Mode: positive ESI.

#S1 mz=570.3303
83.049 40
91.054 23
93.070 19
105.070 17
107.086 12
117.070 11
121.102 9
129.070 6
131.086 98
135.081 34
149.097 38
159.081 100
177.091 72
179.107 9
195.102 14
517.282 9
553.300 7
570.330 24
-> Small ions: 131.086 C10H11+, 93.070 C7H9+, 91.054 C7H7+. Commonly read as 91.054 (benzyl or tropylium), though other structures fit. Candidate ion formulas, none certain: C29H48NO10+, score 0.14. RT = 9.3 min

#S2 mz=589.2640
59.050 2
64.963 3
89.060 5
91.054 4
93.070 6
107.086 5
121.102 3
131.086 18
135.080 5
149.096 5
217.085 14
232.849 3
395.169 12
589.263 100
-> Small ions: 131.086 C10H11+, 107.086 C8H11+, 93.070 C7H9+. Candidate ion formulas, none certain: C31H41O11+, score 0.17. RT = 9.3 min

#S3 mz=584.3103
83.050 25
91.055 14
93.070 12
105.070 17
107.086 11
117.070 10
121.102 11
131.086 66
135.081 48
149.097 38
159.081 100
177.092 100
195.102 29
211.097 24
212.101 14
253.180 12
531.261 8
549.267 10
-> Small ions: 131.086 C10H11+, 105.070 C8H9+, 91.055 C7H7+. Candidate ion formulas, none certain: C26H50NO11S+, score 0.12. RT = 9.4 min

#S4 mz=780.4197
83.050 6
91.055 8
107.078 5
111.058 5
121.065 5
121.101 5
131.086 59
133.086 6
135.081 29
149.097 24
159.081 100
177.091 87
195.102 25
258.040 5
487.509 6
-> Small ions: 131.086 C10H11+, 121.101 C9H13+, 91.055 C7H7+. RT = 9.5 min

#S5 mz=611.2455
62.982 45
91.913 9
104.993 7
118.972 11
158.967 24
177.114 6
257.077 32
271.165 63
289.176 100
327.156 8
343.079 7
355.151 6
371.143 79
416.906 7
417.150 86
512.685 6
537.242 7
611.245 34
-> Fragment formulas: 417.150 C20H26NaO8+, 371.143 C19H24NaO6+, 289.176 C16H26NaO3+. Tentative composition C31H40NaO11+. Confidence 0.51. RT = 9.6 min

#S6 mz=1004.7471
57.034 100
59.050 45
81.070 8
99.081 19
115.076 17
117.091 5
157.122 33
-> Small ions: 81.070 C6H9+, 59.050 C3H7O+, 57.034 C3H5O+. RT = 10.4 min

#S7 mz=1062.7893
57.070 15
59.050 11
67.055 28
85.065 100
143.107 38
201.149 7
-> Small ions: 67.055 C5H7+, 59.050 C3H7O+, 57.070 C4H9+. RT = 10.6 min

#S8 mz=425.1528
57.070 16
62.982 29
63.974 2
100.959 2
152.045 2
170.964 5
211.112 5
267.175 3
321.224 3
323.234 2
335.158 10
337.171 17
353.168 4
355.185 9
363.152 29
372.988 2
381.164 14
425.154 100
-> Mass differences fit CO2 to 381.164. Small ions: 57.070 C4H9+. RT = 10.6 min

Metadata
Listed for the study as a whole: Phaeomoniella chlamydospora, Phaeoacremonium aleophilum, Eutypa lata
MS platform: Q Exactive
Material: fungal culture extract
Project: Fungal Siderophores
MassIVE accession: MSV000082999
